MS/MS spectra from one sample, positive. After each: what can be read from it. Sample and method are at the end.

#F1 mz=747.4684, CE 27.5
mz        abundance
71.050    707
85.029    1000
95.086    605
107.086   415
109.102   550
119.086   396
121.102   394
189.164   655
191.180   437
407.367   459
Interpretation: Ion formula probably C42H67O11+. (p = 0.60).
Fragment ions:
  407.367 C30H47+
  191.180 C14H23+
  189.164 C14H21+
  121.102 C9H13+
  119.086 C9H11+
  109.102 C8H13+
  107.086 C8H11+
  95.086 C7H11+
  85.029 C4H5O2+
  71.050 C4H7O+

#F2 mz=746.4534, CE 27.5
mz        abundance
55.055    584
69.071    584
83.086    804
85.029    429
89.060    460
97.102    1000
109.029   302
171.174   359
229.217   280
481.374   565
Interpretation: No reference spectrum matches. No formula scored well. By mass alone: 171.174 C11H23O+, 109.029 C6H5O2+, 97.102 C7H13+, 89.060 C4H9O2+, 85.029 C4H5O2+, 83.086 C6H11+. Possible markers: 89.060 (polyethylene glycol unit).

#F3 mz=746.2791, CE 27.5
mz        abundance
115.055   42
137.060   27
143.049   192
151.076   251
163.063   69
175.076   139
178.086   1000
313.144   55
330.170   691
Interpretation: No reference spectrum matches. Tentative formulas, best first: C40H44NO13+ (score 0.11, explains 95%).

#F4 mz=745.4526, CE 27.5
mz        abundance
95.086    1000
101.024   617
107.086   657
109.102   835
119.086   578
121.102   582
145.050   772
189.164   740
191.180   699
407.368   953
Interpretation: Ion formula probably C42H65O11+. (p = 0.63).
Fragment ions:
  407.368 C30H47+
  191.180 C14H23+
  189.164 C14H21+
  145.050 C6H9O4+
  121.102 C9H13+
  119.086 C9H11+
  109.102 C8H13+
  107.086 C8H11+
  101.024 C4H5O3+
  95.086 C7H11+

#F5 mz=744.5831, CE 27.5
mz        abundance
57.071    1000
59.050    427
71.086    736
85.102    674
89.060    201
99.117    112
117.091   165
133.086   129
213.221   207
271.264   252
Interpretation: C38H82NO12+; most likely C38H78O12 as [M+NH4]+. No structure assigned. Class: Organooxygen compounds. (p = 0.86).
Candidates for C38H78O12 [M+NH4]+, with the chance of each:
  CCCCCCCCCCCCOCC(C)OCC(C)OCC(C)OCC(C)OCCOCCOCCOCCOCCOCCOCCO (in silico) (15%)
  none of these (85%)
Fragment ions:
  271.264 C17H35O2+
  213.221 C14H29O+
  133.086 C6H13O3+
  117.091 C6H13O2+
  99.117 C7H15+
  89.060 C4H9O2+
  85.102 C6H13+
  71.086 C5H11+
  59.050 C3H7O+
  57.071 C4H9+

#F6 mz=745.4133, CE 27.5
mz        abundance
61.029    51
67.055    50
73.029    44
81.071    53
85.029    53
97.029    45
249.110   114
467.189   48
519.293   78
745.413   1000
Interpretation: C39H62NaO12+; most likely C39H62O12 as [M+Na]+. No structure assigned. (p = 0.78).
Fragment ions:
  745.413 precursor
  519.293 C27H44NaO8+
  467.189 C21H32NaO10+
  249.110 C12H18NaO4+
  97.029 C5H5O2+
  85.029 C4H5O2+
  81.071 C6H9+
  73.029 C3H5O2+
  67.055 C5H7+
  61.029 C2H5O2+

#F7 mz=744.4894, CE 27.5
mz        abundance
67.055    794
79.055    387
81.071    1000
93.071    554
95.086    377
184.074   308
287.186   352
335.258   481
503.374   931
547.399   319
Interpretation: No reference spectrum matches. No formula scored well. By mass alone: 95.086 C7H11+, 93.071 C7H9+, 81.071 C6H9+.

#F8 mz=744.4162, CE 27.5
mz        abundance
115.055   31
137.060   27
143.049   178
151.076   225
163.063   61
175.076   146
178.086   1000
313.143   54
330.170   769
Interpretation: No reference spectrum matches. Tentative formulas, best first: C37H62NO14+ (score 0.57, explains 95%). Top candidate: [M+NH4]+ of C37H58O14. Assuming C37H62NO14+: assigned ions: 330.170 C19H24NO4+, 313.143 C19H21O4+, 178.086 C10H12NO2+, 175.076 C11H11O2+, 151.076 C9H11O2+, 143.049 C10H7O+.

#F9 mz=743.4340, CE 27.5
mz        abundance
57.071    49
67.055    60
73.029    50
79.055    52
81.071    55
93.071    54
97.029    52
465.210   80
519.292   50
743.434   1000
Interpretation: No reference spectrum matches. No formula scored well. By mass alone: 97.029 C5H5O2+, 93.071 C7H9+, 81.071 C6H9+, 79.055 C6H7+.

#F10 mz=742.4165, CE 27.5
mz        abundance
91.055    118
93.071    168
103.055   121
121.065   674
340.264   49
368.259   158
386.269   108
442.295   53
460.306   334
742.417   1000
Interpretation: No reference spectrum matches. Tentative formulas, best first: C41H60NO11+ (score 0.52, explains 89%). Top candidate: [M+H]+ of C41H59NO11. Assuming C41H60NO11+: fragments: 460.306 C27H42NO5+, 442.295 C27H40NO4+, 386.269 C24H36NO3+, 368.259 C24H34NO2+, 340.264 C23H34NO+, 121.065 C8H9O+, 103.055 C8H7+, 93.071 C7H9+, 91.055 C7H7+.

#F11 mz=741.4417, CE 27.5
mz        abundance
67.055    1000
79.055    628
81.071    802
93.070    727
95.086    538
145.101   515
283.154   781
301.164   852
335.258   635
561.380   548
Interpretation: C39H65O13+; most likely C39H64O13 as [M+H]+. No structure assigned. (p = 0.84).
Fragment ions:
  561.380 C33H53O7+
  335.258 C21H35O3+
  301.164 C15H25O6+
  283.154 C15H23O5+
  145.101 C11H13+
  95.086 C7H11+
  93.070 C7H9+
  81.071 C6H9+
  79.055 C6H7+
  67.055 C5H7+

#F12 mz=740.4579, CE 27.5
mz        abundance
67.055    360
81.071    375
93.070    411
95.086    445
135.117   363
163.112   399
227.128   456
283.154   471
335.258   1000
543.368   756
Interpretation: Ion formula probably C39H66NO12+. (p = 0.64).
Fragment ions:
  543.368 C33H51O6+
  335.258 C21H35O3+
  283.154 C15H23O5+
  227.128 C12H19O4+
  163.112 C11H15O+
  135.117 C10H15+
  95.086 C7H11+
  93.070 C7H9+
  81.071 C6H9+
  67.055 C5H7+

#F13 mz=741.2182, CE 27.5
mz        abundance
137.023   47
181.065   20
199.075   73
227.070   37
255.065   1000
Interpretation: Ion formula probably C40H37O14+. (p = 0.74).
Fragment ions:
  255.065 C15H11O4+
  199.075 C13H11O2+
  137.023 C7H5O3+

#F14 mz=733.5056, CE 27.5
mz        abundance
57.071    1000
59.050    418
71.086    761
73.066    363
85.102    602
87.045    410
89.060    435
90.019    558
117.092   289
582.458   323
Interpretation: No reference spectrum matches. No formula scored well. By mass alone: 117.092 C6H13O2+, 89.060 C4H9O2+, 87.045 C4H7O2+, 85.102 C6H13+. Possible markers: 89.060 (polyethylene glycol unit).

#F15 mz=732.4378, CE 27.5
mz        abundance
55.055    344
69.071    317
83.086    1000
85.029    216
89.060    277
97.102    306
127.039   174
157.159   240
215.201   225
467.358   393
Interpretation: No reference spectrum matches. No formula scored well. By mass alone: 157.159 C10H21O+, 127.039 C6H7O3+, 97.102 C7H13+, 89.060 C4H9O2+, 85.029 C4H5O2+, 83.086 C6H11+. Possible markers: 89.060 (polyethylene glycol unit).

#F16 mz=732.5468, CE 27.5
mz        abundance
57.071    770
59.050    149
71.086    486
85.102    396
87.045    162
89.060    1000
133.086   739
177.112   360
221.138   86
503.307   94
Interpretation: C36H78NO13+; most likely C36H74O13 as [M+NH4]+. No structure assigned. (p = 0.89).
Candidates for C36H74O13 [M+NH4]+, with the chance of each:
  CCCCCCCCCCCCOCCOCCOCCOCCOCCOCCOCCOCCOCCOCCOCCOCCO (46%)
  none of these (54%)
Fragment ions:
  503.307 C22H47O12+
  221.138 C10H21O5+
  177.112 C8H17O4+
  133.086 C6H13O3+
  89.060 C4H9O2+
  87.045 C4H7O2+
  85.102 C6H13+
  71.086 C5H11+
  59.050 C3H7O+
  57.071 C4H9+

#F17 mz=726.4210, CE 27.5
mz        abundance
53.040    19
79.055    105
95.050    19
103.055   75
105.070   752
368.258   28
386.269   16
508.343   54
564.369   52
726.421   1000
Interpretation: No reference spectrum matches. Tentative formulas, best first: C41H60NO10+ (score 0.51, explains 91%). Top candidate: [M+H]+ of C41H59NO10. Assuming C41H60NO10+: fragment formulas: 564.369 C35H50NO5+, 508.343 C32H46NO4+, 105.070 C8H9+, 103.055 C8H7+, 79.055 C6H7+.

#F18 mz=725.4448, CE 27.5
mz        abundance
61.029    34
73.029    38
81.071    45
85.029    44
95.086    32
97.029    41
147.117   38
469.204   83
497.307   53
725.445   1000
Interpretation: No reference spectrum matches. Tentative formulas, best first: C43H65O7S+ (score 0.29, explains 77%). By mass alone: 147.117 C11H15+, 97.029 C5H5O2+, 95.086 C7H11+, 85.029 C4H5O2+, 81.071 C6H9+, 73.029 C3H5O2+.

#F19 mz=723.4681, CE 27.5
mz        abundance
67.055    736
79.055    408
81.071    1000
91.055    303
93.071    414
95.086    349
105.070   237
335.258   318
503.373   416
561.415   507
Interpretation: Ion formula probably C40H67O11+. (p = 0.56).
Fragment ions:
  561.415 C34H57O6+
  503.373 C31H51O5+
  335.258 C21H35O3+
  105.070 C8H9+
  95.086 C7H11+
  93.071 C7H9+
  91.055 C7H7+
  81.071 C6H9+
  79.055 C6H7+
  67.055 C5H7+

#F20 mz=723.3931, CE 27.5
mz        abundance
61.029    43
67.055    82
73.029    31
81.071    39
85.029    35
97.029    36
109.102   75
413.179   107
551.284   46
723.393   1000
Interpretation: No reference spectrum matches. No formula scored well. By mass alone: 109.102 C8H13+, 97.029 C5H5O2+, 85.029 C4H5O2+.

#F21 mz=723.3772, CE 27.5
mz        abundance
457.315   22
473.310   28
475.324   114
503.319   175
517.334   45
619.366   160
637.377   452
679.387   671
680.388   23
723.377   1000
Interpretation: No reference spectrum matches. No formula scored well. Neutral losses: CO2 to 679.387, C3H2O3 to 637.377.

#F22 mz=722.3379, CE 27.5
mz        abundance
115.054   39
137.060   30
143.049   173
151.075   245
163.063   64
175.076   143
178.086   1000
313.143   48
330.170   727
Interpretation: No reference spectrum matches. Tentative formulas, best first: C36H52NO14+ (score 0.63, explains 93%). Top candidate: [M+NH4]+ of C36H48O14. Assuming C36H52NO14+: fragment formulas: 330.170 C19H24NO4+, 313.143 C19H21O4+, 178.086 C10H12NO2+, 175.076 C11H11O2+, 151.075 C9H11O2+, 143.049 C10H7O+.

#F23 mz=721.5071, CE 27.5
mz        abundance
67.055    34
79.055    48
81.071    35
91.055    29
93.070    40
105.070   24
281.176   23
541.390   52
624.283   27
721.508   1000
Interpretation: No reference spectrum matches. No formula scored well. By mass alone: 105.070 C8H9+, 93.070 C7H9+, 91.055 C7H7+, 81.071 C6H9+, 79.055 C6H7+. Possible markers: 91.055 (benzyl or tropylium).

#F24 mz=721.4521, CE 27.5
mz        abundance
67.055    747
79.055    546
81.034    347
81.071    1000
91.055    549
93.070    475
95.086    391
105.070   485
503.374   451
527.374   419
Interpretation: Ion formula probably C40H65O11+. (p = 0.56).
Fragment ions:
  527.374 C33H51O5+
  503.374 C31H51O5+
  105.070 C8H9+
  95.086 C7H11+
  93.070 C7H9+
  91.055 C7H7+
  81.071 C6H9+
  81.034 C5H5O+
  79.055 C6H7+
  67.055 C5H7+

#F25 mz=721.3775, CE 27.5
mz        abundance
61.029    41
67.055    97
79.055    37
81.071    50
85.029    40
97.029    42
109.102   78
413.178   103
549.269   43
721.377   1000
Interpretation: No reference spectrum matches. No formula scored well. By mass alone: 109.102 C8H13+, 97.029 C5H5O2+, 85.029 C4H5O2+, 79.055 C6H7+.

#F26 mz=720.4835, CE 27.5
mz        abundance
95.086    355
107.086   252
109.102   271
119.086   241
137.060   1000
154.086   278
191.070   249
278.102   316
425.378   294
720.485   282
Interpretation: Ion formula probably C44H66NO7+. (p = 0.76).
Fragment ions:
  720.485 precursor
  425.378 C30H49O+
  278.102 C14H16NO5+
  191.070 C11H11O3+
  154.086 C8H12NO2+
  137.060 C8H9O2+
  119.086 C9H11+
  109.102 C8H13+
  107.086 C8H11+
  95.086 C7H11+

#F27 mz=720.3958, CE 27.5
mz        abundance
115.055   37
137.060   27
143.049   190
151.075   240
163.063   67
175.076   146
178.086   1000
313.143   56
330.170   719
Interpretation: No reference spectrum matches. Tentative formulas, best first: C38H58NO12+ (score 0.51, explains 95%). Assuming C38H58NO12+: fragment formulas: 330.170 C19H24NO4+, 313.143 C19H21O4+, 178.086 C10H12NO2+, 175.076 C11H11O2+, 151.075 C9H11O2+, 143.049 C10H7O+.

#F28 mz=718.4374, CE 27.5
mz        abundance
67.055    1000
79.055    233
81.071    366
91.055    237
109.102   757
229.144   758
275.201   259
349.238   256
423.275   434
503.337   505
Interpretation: C36H64NO13+; most likely C36H60O13 as [M+NH4]+. No structure assigned. (p = 0.77).
Fragment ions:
  423.275 C24H39O6+
  349.238 C21H33O4+
  275.201 C18H27O2+
  229.144 C12H21O4+
  109.102 C8H13+
  91.055 C7H7+
  81.071 C6H9+
  79.055 C6H7+
  67.055 C5H7+

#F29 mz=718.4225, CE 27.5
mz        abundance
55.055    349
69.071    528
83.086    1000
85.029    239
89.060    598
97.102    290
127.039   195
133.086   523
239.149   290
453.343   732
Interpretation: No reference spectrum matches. Tentative formulas, best first: C32H64NO16+ (score 0.36, explains 80%). By mass alone: 133.086 C6H13O3+, 127.039 C6H7O3+, 97.102 C7H13+, 89.060 C4H9O2+, 85.029 C4H5O2+, 83.086 C6H11+. Possible markers: 133.086 (polyethylene glycol unit), 89.060 (polyethylene glycol unit).

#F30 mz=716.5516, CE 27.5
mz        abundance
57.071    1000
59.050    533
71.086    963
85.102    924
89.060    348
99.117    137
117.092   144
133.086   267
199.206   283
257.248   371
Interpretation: C36H78NO12+; most likely C36H74O12 as [M+NH4]+. No structure assigned. Class: Organooxygen compounds. (p = 0.85).
Candidates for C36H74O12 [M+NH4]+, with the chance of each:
  CCCCCCCCCCOCC(C)OCC(C)OCC(C)OCC(C)OCCOCCOCCOCCOCCOCCOCCO (in silico) (16%)
  none of these (84%)
Fragment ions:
  257.248 C16H33O2+
  199.206 C13H27O+
  133.086 C6H13O3+
  117.092 C6H13O2+
  99.117 C7H15+
  89.060 C4H9O2+
  85.102 C6H13+
  71.086 C5H11+
  59.050 C3H7O+
  57.071 C4H9+

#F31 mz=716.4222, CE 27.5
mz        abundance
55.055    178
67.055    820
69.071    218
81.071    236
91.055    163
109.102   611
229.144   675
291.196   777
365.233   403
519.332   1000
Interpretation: Ion formula probably C36H62NO13+. (p = 0.63).
Fragment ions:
  519.332 C30H47O7+
  365.233 C21H33O5+
  291.196 C18H27O3+
  229.144 C12H21O4+
  109.102 C8H13+
  91.055 C7H7+
  81.071 C6H9+
  69.071 C5H9+
  67.055 C5H7+
  55.055 C4H7+

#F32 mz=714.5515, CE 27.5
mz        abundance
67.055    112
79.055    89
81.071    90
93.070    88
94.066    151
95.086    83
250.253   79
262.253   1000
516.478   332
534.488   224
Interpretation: A weak lead: HexCer 34:2;O3, C40H75NO9, [M+H]+. (p = 0.61).
Fragment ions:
  534.488 C34H64NO3+
  516.478 C34H62NO2+
  262.253 C18H32N+
  250.253 C17H32N+
  95.086 C7H11+
  94.066 C6H8N+
  93.070 C7H9+
  81.071 C6H9+
  79.055 C6H7+
  67.055 C5H7+

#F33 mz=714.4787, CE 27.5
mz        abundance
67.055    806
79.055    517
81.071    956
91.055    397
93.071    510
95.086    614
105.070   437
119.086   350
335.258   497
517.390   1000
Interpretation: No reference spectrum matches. No formula scored well. By mass alone: 119.086 C9H11+, 105.070 C8H9+, 95.086 C7H11+, 93.071 C7H9+, 91.055 C7H7+, 81.071 C6H9+. Possible markers: 91.055 (benzyl or tropylium).

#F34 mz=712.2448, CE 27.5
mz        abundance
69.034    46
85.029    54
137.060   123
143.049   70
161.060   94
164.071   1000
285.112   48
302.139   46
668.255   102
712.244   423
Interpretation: Ion formula probably C32H42NO17+. (p = 0.70).
Fragment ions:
  712.244 precursor
  668.255 C31H42NO15+ loss of CO2
  302.139 C17H20NO4+
  285.112 C17H17O4+
  164.071 C9H10NO2+
  161.060 C10H9O2+
  143.049 C10H7O+
  137.060 C8H9O2+
  85.029 C4H5O2+
  69.034 C4H5O+

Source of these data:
Source given for the study: Erythrina variegata
Acquired on: Q Exactive
Title: Reference metabolome of Erythrina variegata, several tissues, redundant spectra removed
